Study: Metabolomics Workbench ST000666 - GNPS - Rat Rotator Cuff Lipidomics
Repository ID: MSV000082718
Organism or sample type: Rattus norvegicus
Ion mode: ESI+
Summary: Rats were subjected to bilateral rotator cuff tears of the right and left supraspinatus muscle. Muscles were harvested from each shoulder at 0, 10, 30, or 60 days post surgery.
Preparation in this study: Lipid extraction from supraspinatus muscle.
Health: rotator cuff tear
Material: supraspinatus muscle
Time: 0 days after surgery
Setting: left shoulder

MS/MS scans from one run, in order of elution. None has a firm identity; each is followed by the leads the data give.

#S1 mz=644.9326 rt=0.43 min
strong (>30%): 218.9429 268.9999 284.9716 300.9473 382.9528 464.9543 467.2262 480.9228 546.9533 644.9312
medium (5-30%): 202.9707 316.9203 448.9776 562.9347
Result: Reads as inorganic or metal-containing ion. (p = 0.80)

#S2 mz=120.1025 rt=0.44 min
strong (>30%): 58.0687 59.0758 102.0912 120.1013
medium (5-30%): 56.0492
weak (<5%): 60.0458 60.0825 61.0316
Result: Mass differences fit H2O to 102.0912.

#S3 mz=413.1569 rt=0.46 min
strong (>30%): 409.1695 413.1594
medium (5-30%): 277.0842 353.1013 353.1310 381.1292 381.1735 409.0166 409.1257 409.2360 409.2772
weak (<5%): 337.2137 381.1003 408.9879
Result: Best ion formula, uncertain: C21H26NaO7+. Some main peaks are unassigned, so the spectrum may be mixed.

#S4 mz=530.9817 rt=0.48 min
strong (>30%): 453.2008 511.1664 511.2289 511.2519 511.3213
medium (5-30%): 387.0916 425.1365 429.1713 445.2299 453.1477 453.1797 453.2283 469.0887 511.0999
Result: Reads as inorganic or metal-containing ion. This scan alone may not settle the call. (p = 0.51)

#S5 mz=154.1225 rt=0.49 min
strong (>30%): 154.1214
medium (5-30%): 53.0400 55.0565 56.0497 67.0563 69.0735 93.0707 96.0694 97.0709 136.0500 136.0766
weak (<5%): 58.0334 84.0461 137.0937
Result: Best ion formula, uncertain: C9H16NO+.

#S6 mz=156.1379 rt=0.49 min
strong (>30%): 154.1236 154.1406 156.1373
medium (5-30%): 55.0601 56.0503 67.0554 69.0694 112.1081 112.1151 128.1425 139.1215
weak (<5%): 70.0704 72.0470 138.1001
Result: Ion C9H18NO+, likely [M+H]+ of C9H17NO; structure open.

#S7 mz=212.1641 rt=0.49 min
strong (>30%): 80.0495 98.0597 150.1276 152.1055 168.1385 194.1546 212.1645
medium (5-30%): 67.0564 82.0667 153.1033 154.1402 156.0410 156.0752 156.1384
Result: Ion C12H22NO2+, likely [M+H]+ of C12H21NO2; structure open. (p = 0.81).
Fragment ions: 80.0495: C5H6N+ (loss of C7H16O2); 98.0597: C5H8NO+ (loss of C7H14O); 150.1276: C10H16N+ (loss of C2H6O2); 156.1384: C9H18NO+ (loss of C3H4O); 168.1385: C10H18NO+ (loss of C2H4O); 194.1546: C12H20NO+ (loss of H2O); 212.1645: C12H22NO2+ (precursor)

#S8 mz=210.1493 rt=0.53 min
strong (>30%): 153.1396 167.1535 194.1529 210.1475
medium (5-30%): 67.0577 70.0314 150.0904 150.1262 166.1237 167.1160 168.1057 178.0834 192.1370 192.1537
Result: Best ion formula, uncertain: C12H20NO2+.

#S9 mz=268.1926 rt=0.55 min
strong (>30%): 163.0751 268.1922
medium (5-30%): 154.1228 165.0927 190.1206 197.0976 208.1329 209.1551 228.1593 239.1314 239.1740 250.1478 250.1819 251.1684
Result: Mass differences fit H2O to 250.1819. Fragments with one fitting formula: 154.1228 C9H16NO+.

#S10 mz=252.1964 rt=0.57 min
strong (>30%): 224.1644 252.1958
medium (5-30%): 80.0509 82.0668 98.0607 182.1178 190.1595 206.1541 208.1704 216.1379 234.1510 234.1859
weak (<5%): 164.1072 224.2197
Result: Best ion formula, uncertain: C15H26NO2+. This scan alone may not settle the call. (p = 0.60).
Fragment ions: 98.0607: C5H8NO+ (loss of C10H18O); 164.1072: C10H14NO+ (loss of C5H12O); 182.1178: C10H16NO2+ (loss of C5H10); 190.1595: C13H20N+ (loss of C2H6O2); 206.1541: C13H20NO+ (loss of C2H6O); 208.1704: C13H22NO+ (loss of C2H4O); 224.1644: C13H22NO2+ (loss of C2H4); 234.1859: C15H24NO+ (loss of H2O); 252.1958: C15H26NO2+ (precursor)

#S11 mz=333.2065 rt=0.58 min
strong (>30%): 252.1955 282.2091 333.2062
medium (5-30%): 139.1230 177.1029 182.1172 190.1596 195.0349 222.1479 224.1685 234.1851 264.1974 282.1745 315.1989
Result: Fragments with one fitting formula: 139.1230 C8H15N2+.

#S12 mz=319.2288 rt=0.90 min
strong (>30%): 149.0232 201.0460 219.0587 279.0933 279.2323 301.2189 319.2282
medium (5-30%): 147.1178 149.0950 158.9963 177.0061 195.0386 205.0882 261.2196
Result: Mass differences fit H2O to 301.2189. Fragments with one fitting formula: 147.1178 C11H15+.

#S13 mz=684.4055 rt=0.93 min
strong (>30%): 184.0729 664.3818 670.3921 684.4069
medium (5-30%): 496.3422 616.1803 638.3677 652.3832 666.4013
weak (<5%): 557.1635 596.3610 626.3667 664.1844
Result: Mass differences fit CH4O to 652.3832, C2H6O to 638.3677. Ranked ion formulas (unconfirmed): C32H63NO12P+, score 0.18.

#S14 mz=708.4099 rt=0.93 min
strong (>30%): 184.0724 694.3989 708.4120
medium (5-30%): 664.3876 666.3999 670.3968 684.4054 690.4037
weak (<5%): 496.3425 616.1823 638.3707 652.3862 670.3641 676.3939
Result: Mass differences fit H2O to 690.4037, C2H2O to 666.3999.

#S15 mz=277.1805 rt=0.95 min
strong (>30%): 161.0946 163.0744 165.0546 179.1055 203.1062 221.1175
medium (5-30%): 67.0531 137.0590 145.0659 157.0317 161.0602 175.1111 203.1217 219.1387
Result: Best ion formula, uncertain: C17H25O3+. This scan alone may not settle the call. (p = 0.89).
Fragment ions: 137.0590: C8H9O2+ (loss of C9H16O); 161.0602: C10H9O2+ (loss of C7H16O); 165.0546: C9H9O3+ (loss of C8H16); 175.1111: C12H15O+ (loss of C5H10O2); 203.1062: C13H15O2+ (loss of C4H10O); 219.1387: C14H19O2+ (loss of C3H6O); 221.1175: C13H17O3+ (loss of C4H8)

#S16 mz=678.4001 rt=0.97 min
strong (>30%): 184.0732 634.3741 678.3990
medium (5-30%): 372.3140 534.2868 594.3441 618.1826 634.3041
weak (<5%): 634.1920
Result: Not annotated.

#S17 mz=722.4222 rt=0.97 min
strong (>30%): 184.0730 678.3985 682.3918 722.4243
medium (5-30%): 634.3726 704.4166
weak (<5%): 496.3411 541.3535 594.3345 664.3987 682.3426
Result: Mass differences fit H2O to 704.4166. Ranked ion formulas (unconfirmed): C35H65NO12P+, score 0.41.

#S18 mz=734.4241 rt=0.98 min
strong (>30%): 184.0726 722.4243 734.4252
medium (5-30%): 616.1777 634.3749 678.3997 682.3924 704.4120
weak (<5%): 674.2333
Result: Ranked ion formulas (unconfirmed): C43H60NO9+, score 0.42.

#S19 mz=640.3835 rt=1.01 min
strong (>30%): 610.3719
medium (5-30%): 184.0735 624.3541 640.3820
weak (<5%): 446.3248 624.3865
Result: Tentatively Moxidectin, CON=C1CC2(CC3CC(CC=C(C)CC(C)C=CC=C4COC5C(O)C(C)=CC(C(=O)O3)C45O)O2)OC(C(C)=CC(C)C)C1C (C37H53NO8, [M+H]+). Likely class: Macrolides and analogues. (p = 0.56).
Fragment ions: 610.3719: C36H52NO7+ (loss of CH2O); 624.3541: C36H50NO8+ (loss of CH4); 640.3820: C37H54NO8+ (precursor)
Candidates for C37H53NO8 [M+H]+, with the chance of each: Moxidectin, CON=C1CC2(CC3CC(CC=C(C)CC(C)C=CC=C4COC5C(O)C(C)=CC(C(=O)O3)C45O)O2)OC(C(C)=CC(C)C)C1C 56%; CC1=CCC2CC(CC3(CC(=NCO)C(C)C(C(C)=CC(C)C)O3)O2)OC(=O)C2C=C(C)C(O)C3OCC(=CC=CC(C)C1)C23O 3%; other 41%

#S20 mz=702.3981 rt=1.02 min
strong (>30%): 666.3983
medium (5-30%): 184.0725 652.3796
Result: Ranked ion formulas (unconfirmed): C42H56NO8+, score 0.26.

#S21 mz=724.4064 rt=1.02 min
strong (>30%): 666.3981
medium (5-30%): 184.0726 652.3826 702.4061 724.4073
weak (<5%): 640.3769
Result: Ranked ion formulas (unconfirmed): C41H58NO10+, score 0.10.

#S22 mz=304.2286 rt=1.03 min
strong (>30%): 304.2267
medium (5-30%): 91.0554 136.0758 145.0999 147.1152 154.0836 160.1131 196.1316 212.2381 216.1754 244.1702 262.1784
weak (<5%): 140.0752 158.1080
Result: Fragments with one fitting formula: 160.1131 C11H14N+.

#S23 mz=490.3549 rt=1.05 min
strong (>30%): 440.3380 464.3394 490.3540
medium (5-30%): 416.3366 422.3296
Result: Ranked ion formulas (unconfirmed): C26H52NO5S+, score 0.63. Assuming C26H52NO5S+: fragments: 464.3394 C24H50NO5S+, 440.3380 C25H46NO5+, 422.3296 C22H48NO4S+, 416.3366 C23H46NO5+.

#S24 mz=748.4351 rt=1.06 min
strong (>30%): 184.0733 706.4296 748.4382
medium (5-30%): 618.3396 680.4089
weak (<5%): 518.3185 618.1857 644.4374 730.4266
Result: Mass differences fit C2H2O to 706.4296. Ranked ion formulas (unconfirmed): C37H67NO12P+, score 0.46.

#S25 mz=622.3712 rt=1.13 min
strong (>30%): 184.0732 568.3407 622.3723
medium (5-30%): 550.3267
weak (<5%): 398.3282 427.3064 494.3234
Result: Tentatively the lipid PC 22:2;O2 (C30H56NO10P, [M+H]+). (p = 0.57).
Fragment ions: 398.3282: C23H44NO4+; 568.3407: C30H51NO7P+ (loss of 3 H2O); 622.3723: C30H57NO10P+ (precursor)

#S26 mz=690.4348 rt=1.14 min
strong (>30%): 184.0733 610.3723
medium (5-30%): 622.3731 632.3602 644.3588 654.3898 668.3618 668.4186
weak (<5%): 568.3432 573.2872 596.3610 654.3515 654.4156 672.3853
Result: Ranked ion formulas (unconfirmed): C42H60NO7+, score 0.23.

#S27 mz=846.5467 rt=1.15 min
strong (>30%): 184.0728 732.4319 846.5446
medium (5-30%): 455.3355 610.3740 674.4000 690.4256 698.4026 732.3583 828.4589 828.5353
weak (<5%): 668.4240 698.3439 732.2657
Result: Best ion formula, uncertain: C44H81NO12P+.

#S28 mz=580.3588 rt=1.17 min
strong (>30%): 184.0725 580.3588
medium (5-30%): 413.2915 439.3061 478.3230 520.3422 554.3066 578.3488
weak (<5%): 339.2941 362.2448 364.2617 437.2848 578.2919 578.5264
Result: Tentatively the lipid PC 20:1;O (C28H54NO9P, [M+H]+). This spectrum alone may not be enough to confirm it. (p = 0.53).
Fragment ions: 362.2448: C18H37NO4P+; 364.2617: C18H39NO4P+; 413.2915: C23H41O6+ (loss of C5H14NO3P); 439.3061: C25H43O6+ (loss of C3H12NO3P); 520.3422: C26H51NO7P+ (loss of C2H4O2); 580.3588: C28H55NO9P+ (precursor)

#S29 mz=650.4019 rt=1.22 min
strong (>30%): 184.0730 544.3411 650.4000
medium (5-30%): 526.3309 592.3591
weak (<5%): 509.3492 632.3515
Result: Best ion formula, uncertain: C32H61NO10P+. (p = 0.69).
Fragment ions: 509.3492: C29H49O7+ (loss of C3H12NO3P); 544.3411: C28H51NO7P+ (loss of C4H10O3); 592.3591: C29H55NO9P+ (loss of C3H6O); 650.4000: C32H61NO10P+ (precursor)
